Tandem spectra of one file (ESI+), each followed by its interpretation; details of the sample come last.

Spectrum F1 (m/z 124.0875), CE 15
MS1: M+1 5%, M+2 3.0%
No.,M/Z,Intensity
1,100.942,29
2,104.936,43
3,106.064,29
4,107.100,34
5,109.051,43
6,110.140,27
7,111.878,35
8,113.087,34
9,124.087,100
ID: Ion formula probably C6H10N3+. This scan alone may not settle the call. Much of the strong signal is not assigned to this ion. RT = 641 s

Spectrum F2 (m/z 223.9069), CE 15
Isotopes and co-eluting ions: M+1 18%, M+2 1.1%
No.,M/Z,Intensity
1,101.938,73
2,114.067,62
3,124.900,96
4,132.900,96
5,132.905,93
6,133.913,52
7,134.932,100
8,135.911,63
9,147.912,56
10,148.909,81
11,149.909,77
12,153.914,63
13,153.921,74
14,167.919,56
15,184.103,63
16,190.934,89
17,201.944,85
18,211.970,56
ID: Reads as inorganic or metal-containing ion. This scan alone may not settle the call. RT = 830 s

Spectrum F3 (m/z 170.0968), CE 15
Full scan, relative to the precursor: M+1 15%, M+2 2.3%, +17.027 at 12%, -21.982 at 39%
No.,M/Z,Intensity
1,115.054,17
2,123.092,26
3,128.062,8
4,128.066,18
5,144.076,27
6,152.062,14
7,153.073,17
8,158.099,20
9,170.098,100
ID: Ion formula C12H12N+; adduct and structure open. RT = 594 s

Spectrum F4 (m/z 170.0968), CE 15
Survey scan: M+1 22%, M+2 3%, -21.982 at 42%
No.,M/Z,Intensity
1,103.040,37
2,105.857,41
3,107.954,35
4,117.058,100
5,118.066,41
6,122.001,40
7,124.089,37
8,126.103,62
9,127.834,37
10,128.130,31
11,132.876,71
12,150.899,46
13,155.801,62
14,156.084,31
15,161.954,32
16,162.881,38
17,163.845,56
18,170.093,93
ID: Low-mass fragments fit 118.066 C8H8N+. RT = 677 s

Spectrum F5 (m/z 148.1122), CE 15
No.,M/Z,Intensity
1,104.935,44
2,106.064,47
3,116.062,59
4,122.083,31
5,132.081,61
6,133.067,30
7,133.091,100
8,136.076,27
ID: Ion formula probably C10H14N+. The spectrum may be mixed. RT = 737 s

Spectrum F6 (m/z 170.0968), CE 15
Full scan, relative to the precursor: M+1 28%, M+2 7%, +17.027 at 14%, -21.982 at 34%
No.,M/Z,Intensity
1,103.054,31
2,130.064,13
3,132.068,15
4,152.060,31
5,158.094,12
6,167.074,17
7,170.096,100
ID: Ion formula probably C12H12N+. RT = 630 s

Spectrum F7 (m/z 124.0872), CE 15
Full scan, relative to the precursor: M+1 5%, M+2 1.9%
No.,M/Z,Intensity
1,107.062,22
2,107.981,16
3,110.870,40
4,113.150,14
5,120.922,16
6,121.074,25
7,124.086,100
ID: Ion formula C6H10N3+; adduct and structure open. This scan alone may not settle the call. RT = 724 s

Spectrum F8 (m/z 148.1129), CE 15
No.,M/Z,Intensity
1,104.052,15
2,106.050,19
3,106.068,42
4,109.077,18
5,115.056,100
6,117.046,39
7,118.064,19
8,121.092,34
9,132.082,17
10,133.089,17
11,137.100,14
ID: Ion formula probably C10H14N+. Much of the strong signal is not assigned to this ion. The spectrum may be mixed. RT = 774 s

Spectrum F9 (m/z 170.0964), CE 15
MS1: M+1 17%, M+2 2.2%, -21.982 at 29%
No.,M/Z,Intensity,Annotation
1,103.055,21,C8H7+ (C4H5N lost)
2,130.064,15,
3,144.081,42,C10H10N+ (C2H2 lost)
4,148.921,16,
5,152.063,28,
6,155.067,22,
7,156.081,23,C11H10N+ (CH2 lost)
8,158.089,19,
9,159.168,21,
10,170.097,100,C12H12N+ (precursor)
ID: Ion formula probably C12H12N+. RT = 769 s

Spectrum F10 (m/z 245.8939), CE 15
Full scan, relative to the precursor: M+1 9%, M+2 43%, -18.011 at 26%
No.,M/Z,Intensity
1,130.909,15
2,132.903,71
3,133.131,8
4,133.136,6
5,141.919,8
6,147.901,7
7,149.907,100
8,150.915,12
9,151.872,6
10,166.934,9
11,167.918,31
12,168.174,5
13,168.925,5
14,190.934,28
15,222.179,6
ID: Reads as inorganic or metal-containing ion. RT = 850 s

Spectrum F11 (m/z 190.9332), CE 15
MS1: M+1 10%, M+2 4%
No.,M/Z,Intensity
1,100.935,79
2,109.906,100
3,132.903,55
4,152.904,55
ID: Reads as inorganic or metal-containing ion. This scan alone may not settle the call. RT = 853 s

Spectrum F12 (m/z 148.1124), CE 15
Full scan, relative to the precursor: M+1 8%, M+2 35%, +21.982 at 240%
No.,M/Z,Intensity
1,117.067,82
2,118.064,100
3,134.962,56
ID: Ion formula probably C10H14N+. RT = 679 s

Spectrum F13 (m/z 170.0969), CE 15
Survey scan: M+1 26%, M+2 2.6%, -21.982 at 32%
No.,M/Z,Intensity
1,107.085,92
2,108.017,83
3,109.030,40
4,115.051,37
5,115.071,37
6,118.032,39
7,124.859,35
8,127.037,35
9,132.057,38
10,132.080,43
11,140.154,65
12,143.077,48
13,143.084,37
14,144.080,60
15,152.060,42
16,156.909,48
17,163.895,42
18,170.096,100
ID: Ion formula C12H12N+; adduct and structure open. This scan alone may not settle the call. Much of the strong signal is not assigned to this ion. RT = 660 s

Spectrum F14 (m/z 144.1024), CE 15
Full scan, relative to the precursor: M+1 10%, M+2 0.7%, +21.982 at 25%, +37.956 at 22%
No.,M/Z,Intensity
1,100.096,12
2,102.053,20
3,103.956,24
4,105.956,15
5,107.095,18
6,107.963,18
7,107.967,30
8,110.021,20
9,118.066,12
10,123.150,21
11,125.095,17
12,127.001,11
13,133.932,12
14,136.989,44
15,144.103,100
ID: Ion formula probably C7H14NO2+. This scan alone may not settle the call. Much of the strong signal is not assigned to this ion. RT = 588 s

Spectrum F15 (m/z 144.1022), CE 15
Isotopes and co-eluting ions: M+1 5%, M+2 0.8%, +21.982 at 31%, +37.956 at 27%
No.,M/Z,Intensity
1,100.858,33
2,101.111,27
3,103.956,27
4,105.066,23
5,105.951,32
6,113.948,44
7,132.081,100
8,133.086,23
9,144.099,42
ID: Ion formula probably C7H14NO2+. Much of the strong signal is not assigned to this ion. RT = 652 s

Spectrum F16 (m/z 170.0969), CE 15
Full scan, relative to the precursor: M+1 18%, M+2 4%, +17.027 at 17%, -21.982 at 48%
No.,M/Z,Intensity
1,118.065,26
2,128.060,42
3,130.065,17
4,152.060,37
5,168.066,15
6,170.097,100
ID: Ion formula C12H12N+; adduct and structure open. RT = 610 s

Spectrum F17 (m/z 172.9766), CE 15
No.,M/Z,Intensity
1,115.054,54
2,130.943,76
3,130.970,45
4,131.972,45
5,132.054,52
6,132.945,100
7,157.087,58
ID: Reads as inorganic or metal-containing ion. This scan alone may not settle the call. The spectrum may be mixed. RT = 822 s

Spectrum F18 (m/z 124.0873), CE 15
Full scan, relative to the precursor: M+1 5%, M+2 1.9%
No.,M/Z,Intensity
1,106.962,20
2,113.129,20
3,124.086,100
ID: Ion formula probably C6H10N3+. This scan alone may not settle the call. RT = 740 s

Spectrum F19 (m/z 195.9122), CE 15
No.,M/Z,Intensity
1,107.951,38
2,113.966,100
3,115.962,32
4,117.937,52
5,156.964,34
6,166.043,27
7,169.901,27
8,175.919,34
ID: Reads as inorganic or metal-containing ion. This scan alone may not settle the call. RT = 837 s

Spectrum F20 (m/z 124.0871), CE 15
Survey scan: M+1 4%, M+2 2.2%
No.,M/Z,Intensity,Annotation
1,106.901,12,
2,107.061,16,C6H7N2+ (NH3 lost)
3,108.055,17,C5H6N3+ (CH4 lost)
4,114.073,10,
5,124.086,100,C6H10N3+ (precursor)
ID: C6H10N3+; most likely C6H9N3 as [M+H]+. No structure assigned. RT = 760 s.
Candidates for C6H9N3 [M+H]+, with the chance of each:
- benzene-1,3,5-triamine, Nc1cc(N)cc(N)c1: 25%
- benzene-1,2,4-triamine, Nc1ccc(N)c(N)c1: 10%
- 2-amino-4,6-dimethylpyrimidine, Cc1cc(C)nc(N)n1: 10%
- not listed: 55%

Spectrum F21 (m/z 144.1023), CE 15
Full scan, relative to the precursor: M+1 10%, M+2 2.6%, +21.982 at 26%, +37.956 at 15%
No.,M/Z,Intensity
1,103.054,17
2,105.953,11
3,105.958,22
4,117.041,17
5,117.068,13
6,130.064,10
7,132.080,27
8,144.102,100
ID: Ion formula probably C7H14NO2+. Much of the strong signal is not assigned to this ion. RT = 574 s

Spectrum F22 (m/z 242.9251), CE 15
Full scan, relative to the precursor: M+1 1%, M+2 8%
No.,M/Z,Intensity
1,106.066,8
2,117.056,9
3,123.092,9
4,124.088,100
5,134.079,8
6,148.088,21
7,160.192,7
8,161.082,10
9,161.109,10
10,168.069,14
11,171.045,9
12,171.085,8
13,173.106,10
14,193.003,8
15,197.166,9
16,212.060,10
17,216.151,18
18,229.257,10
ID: Unknown. RT = 789 s

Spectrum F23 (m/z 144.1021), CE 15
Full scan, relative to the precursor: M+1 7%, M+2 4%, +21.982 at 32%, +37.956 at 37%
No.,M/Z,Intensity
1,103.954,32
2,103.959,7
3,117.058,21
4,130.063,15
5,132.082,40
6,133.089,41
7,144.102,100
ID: Ion formula probably C7H14NO2+. Much of the strong signal is not assigned to this ion. RT = 725 s

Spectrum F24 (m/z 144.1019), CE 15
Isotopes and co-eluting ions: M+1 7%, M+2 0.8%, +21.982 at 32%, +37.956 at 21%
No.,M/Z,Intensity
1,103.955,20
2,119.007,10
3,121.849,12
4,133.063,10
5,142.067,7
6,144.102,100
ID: Ion formula probably C7H14NO2+. RT = 621 s

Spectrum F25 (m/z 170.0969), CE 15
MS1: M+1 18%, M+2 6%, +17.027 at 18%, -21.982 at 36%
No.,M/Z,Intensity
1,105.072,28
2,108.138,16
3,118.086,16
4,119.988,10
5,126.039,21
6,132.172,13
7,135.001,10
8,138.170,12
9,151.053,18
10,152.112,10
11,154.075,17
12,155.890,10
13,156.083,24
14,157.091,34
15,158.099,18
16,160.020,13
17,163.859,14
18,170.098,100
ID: Ion formula probably C12H12N+. This scan alone may not settle the call. Much of the strong signal is not assigned to this ion. RT = 713 s

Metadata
Acquired on: Waters SYNAPT G2-S
